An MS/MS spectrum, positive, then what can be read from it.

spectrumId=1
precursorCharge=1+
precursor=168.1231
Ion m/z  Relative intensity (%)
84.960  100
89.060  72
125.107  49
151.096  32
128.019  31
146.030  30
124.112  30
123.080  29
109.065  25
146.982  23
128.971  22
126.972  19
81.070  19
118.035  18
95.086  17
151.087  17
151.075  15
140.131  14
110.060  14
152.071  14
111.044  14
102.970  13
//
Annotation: Ion formula C6H18NO4+; adduct and structure open. Eluted at 8.8 min.

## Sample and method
Sample origin: Homo sapiens
Instrument: Q Exactive
Study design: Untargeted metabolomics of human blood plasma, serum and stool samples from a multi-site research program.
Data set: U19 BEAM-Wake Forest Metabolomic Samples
